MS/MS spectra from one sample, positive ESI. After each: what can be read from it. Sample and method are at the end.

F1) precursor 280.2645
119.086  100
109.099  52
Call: Ion formula C18H34NO+; adduct and structure open. A better scan would help confirm this. Eluted at 297 s.
Peaks: 119.086 = C9H11+

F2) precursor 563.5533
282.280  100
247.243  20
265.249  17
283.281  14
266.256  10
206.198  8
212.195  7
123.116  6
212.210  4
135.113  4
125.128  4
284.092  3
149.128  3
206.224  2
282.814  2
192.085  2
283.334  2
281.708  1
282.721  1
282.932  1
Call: Ion formula C36H71N2O2+; adduct and structure open. A better scan would help confirm this. Eluted at 314 s.
Peaks: 123.116 = C9H15+; 247.243 = C18H31+; 282.280 = C18H36NO+

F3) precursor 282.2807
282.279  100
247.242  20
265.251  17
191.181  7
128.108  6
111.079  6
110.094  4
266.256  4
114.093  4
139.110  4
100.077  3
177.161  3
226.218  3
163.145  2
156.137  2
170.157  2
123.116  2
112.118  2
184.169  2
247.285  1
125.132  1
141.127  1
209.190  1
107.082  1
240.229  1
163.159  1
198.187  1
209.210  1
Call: Ion formula C18H36NO+; adduct and structure open. Possibly formed in the source. Eluted at 316 s.

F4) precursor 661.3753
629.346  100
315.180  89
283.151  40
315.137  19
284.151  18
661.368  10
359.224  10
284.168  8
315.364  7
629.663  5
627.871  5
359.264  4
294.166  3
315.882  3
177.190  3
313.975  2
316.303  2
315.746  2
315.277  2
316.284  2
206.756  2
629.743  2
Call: Tentative composition C40H53O8+. A better scan would help confirm this. Eluted at 213 s.
Peaks: 315.137 = C22H19O2+; 315.180 = C16H27O6+; 629.346 = C39H49O7+; 661.368 = C40H53O8+ (precursor)

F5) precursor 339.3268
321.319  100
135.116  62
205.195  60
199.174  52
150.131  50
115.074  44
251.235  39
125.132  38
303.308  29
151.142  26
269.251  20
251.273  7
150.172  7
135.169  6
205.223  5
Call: Ion C22H43O2+, likely [M+H]+ of C22H42O2; structure open. Eluted at 329 s.

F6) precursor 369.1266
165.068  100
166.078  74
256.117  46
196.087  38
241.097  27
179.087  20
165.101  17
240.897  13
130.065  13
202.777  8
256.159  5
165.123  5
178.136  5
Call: Ion C21H22O4P+, likely [M+H]+ of C21H21O4P; structure open. Class: Organic phosphoric acids and derivatives. Eluted at 287 s.
Peaks: 166.078 = C13H10+•
Ranked candidates for C21H21O4P [M+H]+: Tri-o-tolyl phosphate, Cc1ccccc1OP(=O)(Oc1ccccc1C)Oc1ccccc1C: 0.22; Tri-m-Tolyl Phosphate, Cc1cccc(OP(=O)(Oc2cccc(C)c2)Oc2cccc(C)c2)c1: 0.10; Tris(4-methylphenyl) phosphate, Cc1ccc(OP(=O)(Oc2ccc(C)cc2)Oc2ccc(C)cc2)cc1: 0.09; bis(2-methylphenyl) (3-methylphenyl) phosphate, Cc1cccc(OP(=O)(Oc2ccccc2C)Oc2ccccc2C)c1: 0.08; Cc1ccc(OP(=O)(Oc2cccc(C)c2)Oc2cccc(C)c2)cc1: 0.07; not listed: 0.44

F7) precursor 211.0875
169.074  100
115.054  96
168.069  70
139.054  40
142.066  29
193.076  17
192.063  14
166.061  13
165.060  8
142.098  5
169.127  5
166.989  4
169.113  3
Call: Ion formula C13H11N2O+; adduct and structure open. A better scan would help confirm this. Eluted at 192 s.
Peaks: 115.054 = C9H7+; 139.054 = C11H7+; 168.069 = C11H8N2+•; 193.076 = C13H9N2+

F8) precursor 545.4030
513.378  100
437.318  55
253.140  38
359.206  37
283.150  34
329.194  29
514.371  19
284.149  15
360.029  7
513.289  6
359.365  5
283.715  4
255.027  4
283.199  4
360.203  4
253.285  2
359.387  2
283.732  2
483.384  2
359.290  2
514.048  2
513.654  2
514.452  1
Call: Ion C26H53N6O6+, likely [M+H]+ of C26H52N6O6; structure open. A better scan would help confirm this. Eluted at 349 s.
Peaks: 283.150 = C11H19N6O3+; 359.206 = C16H29N3O6+•; 513.378 = C25H49N6O5+
Ranked candidates for C26H52N6O6 [M+H]+: CCCCCCCCCCCCOCN(COC)c1nc(N(COC)COC)nc(N(COC)COC)n1 (in silico): 0.16; not listed: 0.84

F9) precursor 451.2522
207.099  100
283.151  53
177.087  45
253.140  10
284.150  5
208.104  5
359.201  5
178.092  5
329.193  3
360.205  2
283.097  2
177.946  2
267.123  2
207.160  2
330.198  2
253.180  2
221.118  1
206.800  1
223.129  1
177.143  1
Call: Tentative composition C17H35N6O8+. Eluted at 178 s.
Peaks: 253.140 = C9H21N2O6+; 283.151 = C10H23N2O7+; 284.150 = C14H22NO5+
Ranked candidates for C17H34N6O8 [M+H]+: COCOCN(COC)c1nc(N(COC)COC)nc(N(COC)COCOC)n1: 0.16; not listed: 0.84

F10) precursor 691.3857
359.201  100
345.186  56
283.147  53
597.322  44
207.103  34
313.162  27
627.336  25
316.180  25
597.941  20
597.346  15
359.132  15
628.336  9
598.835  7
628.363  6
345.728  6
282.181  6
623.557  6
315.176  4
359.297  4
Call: Tentative composition C42H51N4O5+. A better scan would help confirm this. Eluted at 204 s.
Peaks: 207.103 = C15H13N+•; 282.181 = C14H24N3O3+; 283.147 = C22H19+; 313.162 = C14H23N3O5+•; 316.180 = C21H22N3+; 345.186 = C24H25O2+; 359.132 = C17H19N4O5+; 359.201 = C25H27O2+; 597.322 = C39H41N4O2+; 627.336 = C40H43N4O3+
Ranked candidates for C42H50N4O5 [M+H]+: CCC12CC3CC4(CN5CCC67C(=C(C(=O)OC)CC8(CCOC48)C56)Nc4ccccc47)CN4c5ccccc5C5(CCN(CC(O)C1O)C25)C34: 0.04; CCc1c(CC)c2cc3nc(cc4[nH]c(cc5nc(cc1[nH]2)C(=O)C5(CC)CC)c(CC)c4CC)C1=CCC(C(=O)OC)=C(C(=O)OC)C13CC: 0.03; CCc1c(CC)c2cc3nc(cc4[nH]c(cc5nc(cc1[nH]2)C(=O)C5(CC)CC)c(CC)c4CC)C1(CC)C3=CCC(C(=O)OC)=C1C(=O)OC: 0.03; not listed: 0.90

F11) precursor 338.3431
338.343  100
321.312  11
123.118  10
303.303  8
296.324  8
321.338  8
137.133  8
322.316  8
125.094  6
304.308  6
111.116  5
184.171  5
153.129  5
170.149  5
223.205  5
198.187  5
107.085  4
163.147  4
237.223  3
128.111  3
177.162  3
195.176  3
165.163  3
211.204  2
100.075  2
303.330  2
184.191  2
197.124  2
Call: Likely the lipid FA 22:1 amide (C22H43NO, [M+H]+). Eluted at 367 s.

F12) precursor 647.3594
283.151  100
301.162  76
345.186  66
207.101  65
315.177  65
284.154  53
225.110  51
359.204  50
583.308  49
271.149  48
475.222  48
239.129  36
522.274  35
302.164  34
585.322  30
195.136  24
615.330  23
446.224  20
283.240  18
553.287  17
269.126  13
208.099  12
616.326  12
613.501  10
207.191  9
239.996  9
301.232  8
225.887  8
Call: Tentative composition C40H47N4O4+. A better scan would help confirm this. Eluted at 183 s.
Peaks: 207.101 = C12H15O3+; 208.099 = C14H12N2+•; 225.110 = C10H15N3O3+•; 239.129 = C14H15N4+; 269.126 = C11H17N4O4+; 271.149 = C21H19+; 283.151 = C13H21N3O4+•; 283.240 = C21H31+; 284.154 = C22H20+•; 345.186 = C24H25O2+; 446.224 = C30H28N3O+; 475.222 = C31H29N3O2+•; 522.274 = C33H36N3O3+; 553.287 = C38H37N2O2+; 583.308 = C38H39N4O2+; 585.322 = C38H41N4O2+; 615.330 = C39H43N4O3+
Ranked candidates for C40H46N4O4 [M+H]+: CCC12C=CCN3CCC4(c5ccccc5NC45OC4(CC)CC67CC(C(=O)OC)=C8Nc9ccccc9C8(CCN6C4C5C1)C7O)C32: 0.15; CCC12CC34CC(C(=O)OC)=C5Nc6ccccc6C56CCN3C1C1CC3(C(C)O)CCCN5CCC7(c8ccccc8N(C64)C17O2)C53 (in silico): 0.03; not listed: 0.82

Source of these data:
Organism or sample type: Salinispora fenicalii
MS platform: 6520 Quadrupole Time-of-Flight LC/MS
Study design: Twenty-one Salinispora strains were grown in A1 medium in triplicate and extracted with ethyl acetate after 7 and 12 days of culture. The study profiles chemical diversity (chemotyping) across species and strains, with medium blanks as controls.
Time: day 7
Extract: ethyl acetate
Medium: A1 medium
Setting: isolation site: Palau
Strain: CNR_942
Title: Salinispora chemotyping project
